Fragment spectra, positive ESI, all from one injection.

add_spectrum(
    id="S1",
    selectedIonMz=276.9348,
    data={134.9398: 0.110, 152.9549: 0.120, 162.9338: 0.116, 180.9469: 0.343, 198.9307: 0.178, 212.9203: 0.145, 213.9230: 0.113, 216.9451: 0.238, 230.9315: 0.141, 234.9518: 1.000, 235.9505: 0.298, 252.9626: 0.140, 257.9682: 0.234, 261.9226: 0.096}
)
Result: Reads as inorganic or metal-containing ion. Estimated probability 0.80. RT = 7.6 min

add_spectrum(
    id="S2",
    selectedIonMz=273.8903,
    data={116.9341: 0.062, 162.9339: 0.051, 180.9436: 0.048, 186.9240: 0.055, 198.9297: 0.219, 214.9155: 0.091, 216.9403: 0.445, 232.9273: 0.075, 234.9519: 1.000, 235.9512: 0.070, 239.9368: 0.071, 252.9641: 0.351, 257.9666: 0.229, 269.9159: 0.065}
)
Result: Reads as inorganic or metal-containing ion. Estimated probability 0.80. RT = 13.5 min

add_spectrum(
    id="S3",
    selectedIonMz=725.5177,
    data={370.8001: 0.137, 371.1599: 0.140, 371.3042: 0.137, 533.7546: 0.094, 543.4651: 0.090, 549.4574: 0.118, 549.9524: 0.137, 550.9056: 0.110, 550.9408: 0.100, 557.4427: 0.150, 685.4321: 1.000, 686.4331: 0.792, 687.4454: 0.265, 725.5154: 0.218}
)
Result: Tentative composition C38H75N2NaO7P+. This ion alone may not settle the call. Some main peaks are unassigned, so the spectrum may be mixed. RT = 10.3 min

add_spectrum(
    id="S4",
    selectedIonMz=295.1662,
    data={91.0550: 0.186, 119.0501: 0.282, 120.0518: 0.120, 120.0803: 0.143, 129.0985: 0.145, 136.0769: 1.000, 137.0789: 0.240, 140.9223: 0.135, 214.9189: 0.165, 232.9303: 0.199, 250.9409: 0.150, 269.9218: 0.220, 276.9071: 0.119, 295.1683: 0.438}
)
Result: Tentative composition C15H23N2O4+. RT = 3.0 min

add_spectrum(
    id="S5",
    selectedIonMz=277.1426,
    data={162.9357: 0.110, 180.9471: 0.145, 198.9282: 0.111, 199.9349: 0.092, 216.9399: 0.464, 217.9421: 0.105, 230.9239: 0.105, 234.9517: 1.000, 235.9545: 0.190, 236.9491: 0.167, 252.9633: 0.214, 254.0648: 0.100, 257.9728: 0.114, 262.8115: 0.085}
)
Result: Reads as inorganic or metal-containing ion. A better scan would help confirm this. Estimated probability 0.73. RT = 4.9 min

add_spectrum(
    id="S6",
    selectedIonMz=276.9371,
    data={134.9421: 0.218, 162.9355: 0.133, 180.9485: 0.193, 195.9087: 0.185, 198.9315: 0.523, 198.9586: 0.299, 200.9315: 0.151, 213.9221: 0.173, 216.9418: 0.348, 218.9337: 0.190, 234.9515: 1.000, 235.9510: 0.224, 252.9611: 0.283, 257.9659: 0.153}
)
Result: Reads as inorganic or metal-containing ion. A better scan would help confirm this. Estimated probability 0.78. RT = 1.8 min

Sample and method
Acquired on: maXis
Sample metadata: method: C18 reversed-phase UPLC, maXis Q-TOF, positive ESI; time: month 3 (visit 3); clinical group: chronic periodontitis
Title: Periodontitis
